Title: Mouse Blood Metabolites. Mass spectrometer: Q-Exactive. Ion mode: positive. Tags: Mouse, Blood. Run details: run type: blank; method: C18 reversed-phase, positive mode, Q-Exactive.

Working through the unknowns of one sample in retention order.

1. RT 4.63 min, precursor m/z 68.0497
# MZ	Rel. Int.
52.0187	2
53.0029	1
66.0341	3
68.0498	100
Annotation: C4H6N+; most likely C4H5N as [M+H]+. No structure assigned.

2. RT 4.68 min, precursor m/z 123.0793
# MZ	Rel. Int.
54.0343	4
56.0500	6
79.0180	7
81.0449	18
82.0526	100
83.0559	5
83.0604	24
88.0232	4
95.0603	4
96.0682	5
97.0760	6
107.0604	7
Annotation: Small ions: 107.0604 C6H7N2+, 83.0604 C4H7N2+, 81.0449 C4H5N2+, 79.0180 C5H3O+, 56.0500 C3H6N+. No formula scored well. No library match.

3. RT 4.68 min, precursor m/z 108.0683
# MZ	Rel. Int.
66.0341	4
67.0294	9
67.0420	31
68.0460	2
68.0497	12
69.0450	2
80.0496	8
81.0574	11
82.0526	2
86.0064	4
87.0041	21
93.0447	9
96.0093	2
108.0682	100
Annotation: Precursor loses HCN to 81.0574. Small ions: 93.0447 C5H5N2+, 80.0496 C5H6N+, 69.0450 C3H5N2+, 68.0497 C4H6N+, 67.0294 C3H3N2+, 66.0341 C4H4N+. No formula scored well. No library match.

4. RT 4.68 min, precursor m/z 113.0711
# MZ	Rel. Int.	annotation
54.0343	14	C3H4N+ (C2H5NO lost)
55.0547	6	C4H7+ (CH2N2O lost)
70.0528	22
70.0654	44	C4H8N+ (HNCO lost)
71.0368	9
71.0606	15	C3H7N2+ (C2H2O lost)
72.0810	31
72.9374	6
83.0605	100	C4H7N2+ (CH2O lost)
91.0011	9
95.0604	7	C5H7N2+ (H2O lost)
96.0808	37
97.0762	10
113.0712	15	C5H9N2O+ (precursor)
Annotation: C5H9N2O+; most likely C5H8N2O as [M+H]+. No structure assigned.

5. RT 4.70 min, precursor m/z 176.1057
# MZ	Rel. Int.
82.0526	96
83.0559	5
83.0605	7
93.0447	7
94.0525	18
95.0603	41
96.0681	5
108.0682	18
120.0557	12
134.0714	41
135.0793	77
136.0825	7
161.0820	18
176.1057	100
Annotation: Small ions: 161.0820 C8H9N4+, 134.0714 C7H8N3+, 120.0557 C6H6N3+. No formula scored well. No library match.

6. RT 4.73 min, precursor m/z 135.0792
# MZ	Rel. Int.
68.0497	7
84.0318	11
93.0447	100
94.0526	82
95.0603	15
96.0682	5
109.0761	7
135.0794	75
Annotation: Small ions: 95.0603 C5H7N2+, 93.0447 C5H5N2+, 68.0497 C4H6N+. No formula scored well. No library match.

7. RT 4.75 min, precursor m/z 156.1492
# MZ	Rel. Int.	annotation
70.0654	41	C4H8N+ (C4H10N2 lost)
72.0810	72	C4H10N+ (C4H8N2 lost)
87.0553	28
96.0808	28	C6H10N+ (C2H8N2 lost)
97.0761	42	C5H9N2+ (C3H9N lost)
98.0964	47	C6H12N+ (C2H6N2 lost)
110.0714	100
111.0918	59	C6H11N2+ (C2H7N lost)
112.0882	66
113.1073	73	C6H13N2+ (C2H5N lost)
114.1028	82	C5H12N3+ (C3H6 lost)
139.1250	26
140.0837	38
156.1516	27
Annotation: Best ion formula, uncertain: C8H18N3+.

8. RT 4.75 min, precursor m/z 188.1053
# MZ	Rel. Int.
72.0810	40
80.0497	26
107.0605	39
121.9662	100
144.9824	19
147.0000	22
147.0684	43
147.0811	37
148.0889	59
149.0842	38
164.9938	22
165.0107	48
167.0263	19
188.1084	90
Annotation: Small ions: 80.0497 C5H6N+, 72.0810 C4H10N+. No formula scored well. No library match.

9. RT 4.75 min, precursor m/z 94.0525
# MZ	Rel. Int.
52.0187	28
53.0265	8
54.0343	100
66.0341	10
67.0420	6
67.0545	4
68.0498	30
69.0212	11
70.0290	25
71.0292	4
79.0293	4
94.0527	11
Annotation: Small ions: 66.0341 C4H4N+, 54.0343 C3H4N+, 52.0187 C3H2N+. No formula scored well. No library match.

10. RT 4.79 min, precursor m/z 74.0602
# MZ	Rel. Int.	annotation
56.0499	48	C3H6N+ (H2O lost)
57.0339	7	C3H5O+ (NH3 lost)
57.0451	4
57.0533	2
58.0291	4	C2H4NO+ (CH4 lost)
74.0602	100	C3H8NO+ (precursor)
Annotation: C3H8NO+; most likely C3H7NO as [M+H]+. No structure assigned.
Candidates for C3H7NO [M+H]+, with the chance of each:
Aminoacetone, CC(=O)CN, p=24%
Acetone oxime, CC(C)=NO, p=6%
N-Methylacetamide, CNC(C)=O, p=3%
3-Aminopropanal, NCCC=O, p=3%
something else, p=64%

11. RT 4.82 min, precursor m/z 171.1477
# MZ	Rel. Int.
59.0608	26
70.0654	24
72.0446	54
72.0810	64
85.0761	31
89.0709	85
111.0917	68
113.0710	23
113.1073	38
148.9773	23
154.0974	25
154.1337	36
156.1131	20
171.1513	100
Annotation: Small ions: 113.1073 C6H13N2+, 113.0710 C5H9N2O+, 111.0917 C6H11N2+, 89.0709 C3H9N2O+, 85.0761 C4H9N2+, 72.0810 C4H10N+, 72.0446 C3H6NO+, 70.0654 C4H8N+, 59.0608 C2H7N2+. No formula scored well. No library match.

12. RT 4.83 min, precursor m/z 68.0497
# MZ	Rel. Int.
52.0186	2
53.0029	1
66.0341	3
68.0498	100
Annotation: C4H6N+; most likely C4H5N as [M+H]+. No structure assigned.

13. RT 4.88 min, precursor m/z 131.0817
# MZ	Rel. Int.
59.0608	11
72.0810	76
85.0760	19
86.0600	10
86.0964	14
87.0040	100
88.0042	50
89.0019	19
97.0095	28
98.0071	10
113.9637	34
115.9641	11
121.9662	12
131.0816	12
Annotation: C5H11N2O2+; most likely C5H10N2O2 as [M+H]+. No structure assigned. Some main peaks are unassigned, so the spectrum may be mixed.

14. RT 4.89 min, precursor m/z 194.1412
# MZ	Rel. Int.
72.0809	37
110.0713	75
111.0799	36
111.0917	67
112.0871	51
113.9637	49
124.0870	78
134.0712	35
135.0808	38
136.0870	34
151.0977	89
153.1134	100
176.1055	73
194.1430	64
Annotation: Small ions: 153.1134 C7H13N4+, 151.0977 C7H11N4+, 136.0870 C7H10N3+, 135.0808 C9H11O+, 134.0712 C7H8N3+, 124.0870 C6H10N3+, 112.0871 C5H10N3+, 111.0917 C6H11N2+, 110.0713 C5H8N3+, 72.0809 C4H10N+. No formula scored well. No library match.

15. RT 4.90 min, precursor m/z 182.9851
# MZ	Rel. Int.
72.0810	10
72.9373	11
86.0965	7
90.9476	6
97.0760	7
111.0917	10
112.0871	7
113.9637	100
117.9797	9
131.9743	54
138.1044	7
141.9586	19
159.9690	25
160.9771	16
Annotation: Likely inorganic or metal-containing ion.

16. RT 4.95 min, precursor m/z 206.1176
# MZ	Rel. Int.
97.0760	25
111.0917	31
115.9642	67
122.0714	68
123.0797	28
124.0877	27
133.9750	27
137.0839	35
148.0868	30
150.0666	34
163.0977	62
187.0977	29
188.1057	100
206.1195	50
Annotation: Small ions: 163.0977 C8H11N4+, 148.0868 C8H10N3+, 111.0917 C6H11N2+, 97.0760 C5H9N2+. No formula scored well. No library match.

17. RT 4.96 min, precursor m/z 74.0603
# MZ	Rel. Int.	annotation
56.0499	53	C3H6N+ (H2O lost)
57.0339	9	C3H5O+ (NH3 lost)
57.0451	3
57.0533	2
58.0291	4	C2H4NO+ (CH4 lost)
74.0602	100	C3H8NO+ (precursor)
Annotation: C3H8NO+; most likely C3H7NO as [M+H]+. No structure assigned.
Candidates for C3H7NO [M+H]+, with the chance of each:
Aminoacetone, CC(=O)CN, p=42%
Acetone oxime, CC(C)=NO, p=6%
N-Methylacetamide, CNC(C)=O, p=3%
3-Aminopropanal, NCCC=O, p=3%
something else, p=46%

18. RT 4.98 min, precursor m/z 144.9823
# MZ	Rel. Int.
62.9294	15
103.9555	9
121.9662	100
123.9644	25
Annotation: Likely inorganic or metal-containing ion.

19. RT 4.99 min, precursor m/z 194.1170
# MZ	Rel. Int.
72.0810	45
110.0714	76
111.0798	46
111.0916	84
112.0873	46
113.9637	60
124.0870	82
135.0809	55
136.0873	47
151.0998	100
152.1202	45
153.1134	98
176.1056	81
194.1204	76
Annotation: Precursor loses H2O to 176.1056. Small ions: 153.1134 C7H13N4+, 136.0873 C7H10N3+, 135.0809 C9H11O+, 124.0870 C6H10N3+, 72.0810 C4H10N+. No formula scored well. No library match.

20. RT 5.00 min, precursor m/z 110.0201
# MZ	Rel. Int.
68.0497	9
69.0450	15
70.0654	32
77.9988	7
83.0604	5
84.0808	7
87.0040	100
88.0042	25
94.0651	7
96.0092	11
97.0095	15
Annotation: No formula scored well. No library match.

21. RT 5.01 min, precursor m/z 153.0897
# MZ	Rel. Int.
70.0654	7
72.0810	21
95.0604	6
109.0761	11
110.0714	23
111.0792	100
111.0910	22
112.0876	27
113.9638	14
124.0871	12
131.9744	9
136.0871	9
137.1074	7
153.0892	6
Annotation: Precursor loses C2H2O to 111.0792. Small ions: 136.0871 C7H10N3+, 124.0871 C6H10N3+, 110.0714 C5H8N3+, 109.0761 C6H9N2+, 95.0604 C5H7N2+, 72.0810 C4H10N+. No formula scored well. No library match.

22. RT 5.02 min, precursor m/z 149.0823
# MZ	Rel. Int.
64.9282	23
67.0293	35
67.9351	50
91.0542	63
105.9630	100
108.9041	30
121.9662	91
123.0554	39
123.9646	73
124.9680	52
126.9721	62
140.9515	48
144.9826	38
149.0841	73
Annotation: Small ions: 91.0542 C7H7+, 67.0293 C3H3N2+. No formula scored well. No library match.

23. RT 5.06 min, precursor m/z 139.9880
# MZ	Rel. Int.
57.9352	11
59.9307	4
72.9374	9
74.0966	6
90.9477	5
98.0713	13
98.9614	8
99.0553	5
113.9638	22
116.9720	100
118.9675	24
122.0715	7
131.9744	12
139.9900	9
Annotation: Likely inorganic or metal-containing ion.

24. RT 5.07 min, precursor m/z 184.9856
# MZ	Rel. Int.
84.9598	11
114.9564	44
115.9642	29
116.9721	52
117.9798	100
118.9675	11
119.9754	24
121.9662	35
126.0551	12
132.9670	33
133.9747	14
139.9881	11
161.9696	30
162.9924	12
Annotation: Likely inorganic or metal-containing ion.

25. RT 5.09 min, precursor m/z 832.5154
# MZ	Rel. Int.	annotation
67.0546	19	C5H7+
79.0543	21	C6H7+
81.0700	22	C6H9+
86.0965	20	C5H12N+
91.0542	29	C7H7+
93.0699	19	C7H9+
95.0855	23	C7H11+
105.0699	20	C8H9+
119.0856	24	C9H11+
133.1014	16	C10H13+
184.0735	100	C5H15NO4P+
203.1794	11	C15H23+
361.2734	19	C23H37O3+
647.5062	12	C39H70NO4P+•
Annotation: Tentatively the lipid PS 40:8 (C46H74NO10P, [M+H]+). A better scan would help confirm this.

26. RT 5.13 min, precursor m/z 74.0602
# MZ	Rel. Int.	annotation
56.0499	34	C3H6N+ (H2O lost)
57.0339	5	C3H5O+ (NH3 lost)
57.0451	3
58.0292	3	C2H4NO+ (CH4 lost)
74.0603	100	C3H8NO+ (precursor)
Annotation: C3H8NO+; most likely C3H7NO as [M+H]+. No structure assigned.
Candidates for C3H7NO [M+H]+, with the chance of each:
Aminoacetone, CC(=O)CN, p=42%
Acetone oxime, CC(C)=NO, p=6%
N-Methylacetamide, CNC(C)=O, p=3%
3-Aminopropanal, NCCC=O, p=3%
something else, p=46%

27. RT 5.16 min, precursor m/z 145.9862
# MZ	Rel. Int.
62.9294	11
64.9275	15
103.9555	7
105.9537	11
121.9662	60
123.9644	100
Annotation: Likely inorganic or metal-containing ion.

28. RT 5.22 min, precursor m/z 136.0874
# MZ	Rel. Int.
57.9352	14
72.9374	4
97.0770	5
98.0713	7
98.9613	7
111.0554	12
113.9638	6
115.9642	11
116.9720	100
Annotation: No formula scored well. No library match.

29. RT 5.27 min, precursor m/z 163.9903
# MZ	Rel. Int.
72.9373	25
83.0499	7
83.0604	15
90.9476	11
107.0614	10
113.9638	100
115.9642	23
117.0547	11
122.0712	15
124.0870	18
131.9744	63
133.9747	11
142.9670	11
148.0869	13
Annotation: Likely iron adduct ion: FeC5H6N3+.
